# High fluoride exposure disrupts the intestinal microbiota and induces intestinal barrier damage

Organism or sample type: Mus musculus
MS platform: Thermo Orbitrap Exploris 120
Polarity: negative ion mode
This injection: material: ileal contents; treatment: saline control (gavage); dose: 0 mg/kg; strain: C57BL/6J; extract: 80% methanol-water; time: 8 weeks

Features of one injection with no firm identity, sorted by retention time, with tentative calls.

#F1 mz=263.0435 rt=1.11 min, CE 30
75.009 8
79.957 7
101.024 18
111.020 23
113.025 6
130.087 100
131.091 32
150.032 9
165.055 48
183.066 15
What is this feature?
Tentatively deoxyuridine, O=c1ccn(C2CC(O)C(CO)O2)c(=O)[nH]1 (C9H12N2O5, [M+Cl]-). Estimated probability 0.70.
Chance of each structure for C9H12N2O5 [M+Cl]-: 0.70 deoxyuridine, O=c1ccn(C2CC(O)C(CO)O2)c(=O)[nH]1; 0.04 O=c1ccn(C2COC(CO)C2O)c(=O)[nH]1; 0.03 CC1OC(n2ccc(=O)[nH]c2=O)C(O)C1O; 0.23 none of these
Peak formulas, by exact mass: m/z 75.009 C2H3O3-; m/z 101.024 C4H5O3-; m/z 111.020 C4H3N2O2-; m/z 130.087 C6H12NO2-; m/z 150.032 C5H9ClNO2-; m/z 165.055 C9H9O3- (H3ClN2O2 lost); m/z 183.066 C9H11O4- (HClN2O lost)

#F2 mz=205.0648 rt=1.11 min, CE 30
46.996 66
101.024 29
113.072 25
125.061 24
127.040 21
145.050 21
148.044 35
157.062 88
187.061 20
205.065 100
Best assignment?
Likely Glycylmethionine, CSCCC(NC(=O)CN)C(=O)O or a close isomer (C7H14N2O3S, [M-H]-). Likely class: Carboxylic acids and derivatives. Estimated probability 0.76.
Chance of each structure for C7H14N2O3S [M-H]-: 0.76 Glycylmethionine, CSCCC(NC(=O)CN)C(=O)O; 0.24 none of these
Peak formulas, by exact mass: m/z 46.996 CH3S-; m/z 101.024 C4H5O3-; m/z 113.072 C5H9N2O- (C2H4O2S lost); m/z 125.061 C7H9O2- (H4N2OS lost); m/z 127.040 C6H7O3- (CH6N2S lost); m/z 148.044 C5H10NO2S- (C2H3NO lost); m/z 157.062 C6H9N2O3- (CH4S lost); m/z 205.065 C7H13N2O3S- (precursor)

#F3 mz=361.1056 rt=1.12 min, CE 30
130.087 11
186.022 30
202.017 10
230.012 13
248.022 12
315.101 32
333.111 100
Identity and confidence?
Losses from the precursor: CO to 333.111, CH2O2 to 315.101. Formula: undetermined. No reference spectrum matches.

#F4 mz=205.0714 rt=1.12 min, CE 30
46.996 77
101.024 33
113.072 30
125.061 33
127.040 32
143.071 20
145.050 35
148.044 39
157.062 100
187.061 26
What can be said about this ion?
Losses from the precursor: C2H4O2 to 145.050. Formula: undetermined. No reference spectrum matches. The spectrum may be mixed.

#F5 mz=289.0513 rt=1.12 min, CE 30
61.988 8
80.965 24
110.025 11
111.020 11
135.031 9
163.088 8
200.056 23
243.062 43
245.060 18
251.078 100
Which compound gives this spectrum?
Tentatively Deoxyinosine, O=c1[nH]cnc2c1ncn2C1CC(O)C(CO)O1 (C10H12N4O4, [M+Cl]-). What was isolated is the M+2 isotope of that ion. Estimated probability 0.69.

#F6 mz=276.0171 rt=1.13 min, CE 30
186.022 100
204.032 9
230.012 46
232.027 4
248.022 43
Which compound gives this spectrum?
Tentative composition C9H10NO7S-. Estimated probability 0.67.
Peak formulas, by exact mass: m/z 186.022 C7H8NO3S- (C2H2O4 lost); m/z 204.032 C7H10NO4S- (C2O3 lost); m/z 230.012 C8H8NO5S- (CH2O2 lost); m/z 248.022 C8H10NO6S- (CO lost)

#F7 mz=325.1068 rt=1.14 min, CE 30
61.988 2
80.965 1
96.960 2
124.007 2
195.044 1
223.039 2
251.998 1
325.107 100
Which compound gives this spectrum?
The ion is C11H21N2O7S-. This scan alone may not settle the call. Estimated probability 0.97.
Peak formulas, by exact mass: m/z 80.965 HO3S-; m/z 96.960 HO4S-; m/z 124.007 C2H6NO3S-; m/z 195.044 C5H11N2O4S-; m/z 223.039 C6H11N2O5S-; m/z 325.107 C11H21N2O7S- (precursor)

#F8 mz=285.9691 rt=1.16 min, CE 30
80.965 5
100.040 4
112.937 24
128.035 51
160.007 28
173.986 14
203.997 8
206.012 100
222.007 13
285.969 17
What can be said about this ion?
Losses from the precursor: SO3 to 206.012. Tentative formulas, best first: C6H8NO8S2- (score 0.78, explains 97%). The first would be C6H9NO8S2 as [M-H]-. If C6H8NO8S2-: fragment formulas: 222.007 C6H8NO6S-, 206.012 C6H8NO5S-, 203.997 C6H6NO5S-, 173.986 C5H4NO4S-, 160.007 C5H6NO3S-, 128.035 C5H6NO3-, 112.937 HO3S2-, 100.040 C4H6NO2-, 80.965 HO3S-. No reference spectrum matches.

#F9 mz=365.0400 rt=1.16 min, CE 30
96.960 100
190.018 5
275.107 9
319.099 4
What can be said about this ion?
Reads as inorganic or metal-containing ion. Estimated probability 0.80.

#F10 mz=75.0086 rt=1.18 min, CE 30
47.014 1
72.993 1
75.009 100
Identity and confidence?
C2H3O3-; most likely C2H4O3 as [M-H]-. No structure assigned. This scan alone may not settle the call. Estimated probability 0.83.
Chance of each structure for C2H4O3 [M-H]-: 0.43 Glycolic acid, O=C(O)CO; 0.07 oxirane-2,3-diol, OC1OC1O; 0.07 Peracetic acid, CC(=O)OO; 0.43 none of these
Peak formulas, by exact mass: m/z 47.014 CH3O2- (CO lost); m/z 75.009 C2H3O3- (precursor)

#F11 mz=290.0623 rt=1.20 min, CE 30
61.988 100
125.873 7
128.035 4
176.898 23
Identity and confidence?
Tentative formulas, best first: C9H12N3O8- (score 0.74, explains 57%). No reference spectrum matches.

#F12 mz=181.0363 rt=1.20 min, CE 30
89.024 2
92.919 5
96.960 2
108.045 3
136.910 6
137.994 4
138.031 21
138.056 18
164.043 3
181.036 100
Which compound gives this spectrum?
C6H5N4O3-; most likely C6H6N4O3 as [M-H]-. No structure assigned.

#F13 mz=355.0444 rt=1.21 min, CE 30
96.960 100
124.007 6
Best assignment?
Tentative formulas, best first: C10H15N2O10S- (score 0.52, explains 68%). The first would be C10H16N2O10S as [M-H]-. If C10H15N2O10S-: main product ions: 124.007 C2H6NO3S-, 96.960 HO4S-. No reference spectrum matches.

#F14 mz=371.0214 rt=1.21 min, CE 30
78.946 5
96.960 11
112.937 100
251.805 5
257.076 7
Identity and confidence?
Reads as inorganic or metal-containing ion. Estimated probability 0.65.

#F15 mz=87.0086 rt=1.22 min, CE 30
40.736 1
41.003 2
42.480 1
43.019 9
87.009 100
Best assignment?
The ion is C3H3O3-. Estimated probability 1.00.
Peak formulas, by exact mass: m/z 41.003 C2HO- (CH2O2 lost); m/z 43.019 C2H3O- (CO2 lost); m/z 87.009 C3H3O3- (precursor)

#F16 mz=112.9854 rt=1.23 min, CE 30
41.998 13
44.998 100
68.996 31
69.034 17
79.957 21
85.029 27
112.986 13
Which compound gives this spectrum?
C2F3O2-; most likely C2HF3O2 as [M-H]-. No structure assigned. The spectrum may be mixed.

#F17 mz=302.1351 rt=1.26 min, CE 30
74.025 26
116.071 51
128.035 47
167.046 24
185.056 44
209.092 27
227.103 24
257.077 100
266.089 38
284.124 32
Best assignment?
[M-H]- of C12H21N3O6; a weak lead is Gly-Glu-Val, CC(C)C(NC(=O)C(CCC(=O)O)NC(=O)CN)C(=O)O or something close to it. Estimated probability 0.59.
Chance of each structure for C12H21N3O6 [M-H]-: 0.59 Gly-Glu-Val, CC(C)C(NC(=O)C(CCC(=O)O)NC(=O)CN)C(=O)O; 0.41 none of these
Peak formulas, by exact mass: m/z 74.025 C2H4NO2-; m/z 116.071 C5H10NO2-; m/z 128.035 C5H6NO3-; m/z 167.046 C7H7N2O3-; m/z 185.056 C7H9N2O4-; m/z 209.092 C10H13N2O3- (C2H7NO3 lost); m/z 227.103 C10H15N2O4- (C2H5NO2 lost); m/z 257.077 C10H13N2O6- (C2H7N lost); m/z 284.124 C12H18N3O5- (H2O lost)

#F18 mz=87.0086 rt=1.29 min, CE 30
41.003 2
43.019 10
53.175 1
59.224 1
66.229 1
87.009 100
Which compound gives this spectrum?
The ion is C3H3O3-. Estimated probability 1.00.
Peak formulas, by exact mass: m/z 41.003 C2HO- (CH2O2 lost); m/z 43.019 C2H3O- (CO2 lost); m/z 87.009 C3H3O3- (precursor)

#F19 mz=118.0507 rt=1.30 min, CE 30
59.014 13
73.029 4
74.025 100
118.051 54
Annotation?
Likely threonine, CC(O)C(N)C(=O)O (C4H9NO3, [M-H]-). Estimated probability 0.78.
Chance of each structure for C4H9NO3 [M-H]-: 0.78 threonine, CC(O)C(N)C(=O)O; 0.22 none of these
Peak formulas, by exact mass: m/z 59.014 C2H3O2- acetate or sugar cross-ring ion; m/z 73.029 C3H5O2- (CH3NO lost); m/z 74.025 C2H4NO2- glycinate; m/z 118.051 C4H8NO3- (precursor)

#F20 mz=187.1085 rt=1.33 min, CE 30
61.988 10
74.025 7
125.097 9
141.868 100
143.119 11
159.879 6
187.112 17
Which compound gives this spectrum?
The ion is C8H15N2O3-. Some main peaks are unassigned, so the spectrum may be mixed. The spectrum may be mixed.

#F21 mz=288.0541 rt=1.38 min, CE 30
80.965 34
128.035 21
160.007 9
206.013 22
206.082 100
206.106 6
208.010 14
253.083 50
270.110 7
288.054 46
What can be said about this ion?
Tentative composition C11H14NO6S-. Estimated probability 0.51. The spectrum may be mixed.
Peak formulas, by exact mass: m/z 80.965 HO3S-; m/z 128.035 C5H6NO3-; m/z 160.007 C5H6NO3S-; m/z 206.013 C6H8NO5S- (C5H6O lost); m/z 206.082 C11H12NO3- (H2O3S lost); m/z 288.054 C11H14NO6S- (precursor)

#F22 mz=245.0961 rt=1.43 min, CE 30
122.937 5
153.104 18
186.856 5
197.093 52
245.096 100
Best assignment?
C10H17N2O3S-; most likely C10H18N2O3S as [M-H]-. No structure assigned. Likely class: Carboxylic acids and derivatives. Estimated probability 0.83.
Chance of each structure for C10H18N2O3S [M-H]-: 0.43 Prolyl-Methionine, CSCCC(NC(=O)C1CCCN1)C(=O)O; 0.57 none of these
Peak formulas, by exact mass: m/z 153.104 C8H13N2O- (C2H4O2S lost); m/z 197.093 C9H13N2O3- (CH4S lost); m/z 245.096 C10H17N2O3S- (precursor)

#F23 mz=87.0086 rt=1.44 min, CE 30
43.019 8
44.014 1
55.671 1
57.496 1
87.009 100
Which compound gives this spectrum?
The ion is C3H3O3-. Estimated probability 1.00.
Peak formulas, by exact mass: m/z 43.019 C2H3O- (CO2 lost); m/z 87.009 C3H3O3- (precursor)

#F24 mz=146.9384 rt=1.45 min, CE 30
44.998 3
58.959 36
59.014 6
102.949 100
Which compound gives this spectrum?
Likely iron adduct ion: FeC2H3O4-. Estimated probability 0.97.

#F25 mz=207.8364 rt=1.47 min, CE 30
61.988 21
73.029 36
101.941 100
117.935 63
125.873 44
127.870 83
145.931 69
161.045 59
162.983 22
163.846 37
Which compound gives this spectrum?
Reads as inorganic or metal-containing ion. Estimated probability 0.80. The spectrum may be mixed.

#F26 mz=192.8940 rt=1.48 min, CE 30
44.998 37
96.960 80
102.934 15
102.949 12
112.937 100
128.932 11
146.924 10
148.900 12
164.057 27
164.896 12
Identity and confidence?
Reads as inorganic or metal-containing ion. Estimated probability 0.80. The spectrum may be mixed.

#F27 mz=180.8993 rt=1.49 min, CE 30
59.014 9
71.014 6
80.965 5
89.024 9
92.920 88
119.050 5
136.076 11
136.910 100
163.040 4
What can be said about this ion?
Reads as inorganic or metal-containing ion. This scan alone may not settle the call. Estimated probability 0.78.

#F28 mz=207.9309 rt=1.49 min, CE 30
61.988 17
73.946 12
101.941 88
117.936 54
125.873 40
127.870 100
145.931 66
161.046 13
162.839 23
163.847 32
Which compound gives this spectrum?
Reads as inorganic or metal-containing ion. Estimated probability 0.80. The spectrum may be mixed.

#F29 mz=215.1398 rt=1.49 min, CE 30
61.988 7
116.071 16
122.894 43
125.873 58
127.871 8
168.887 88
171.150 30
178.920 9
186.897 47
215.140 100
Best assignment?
The ion is C10H19N2O3-. Some main peaks are unassigned, so the spectrum may be mixed. The spectrum may be mixed.

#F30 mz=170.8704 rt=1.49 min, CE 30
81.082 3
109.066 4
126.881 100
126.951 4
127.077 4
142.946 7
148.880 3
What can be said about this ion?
Reads as inorganic or metal-containing ion. Estimated probability 0.80.
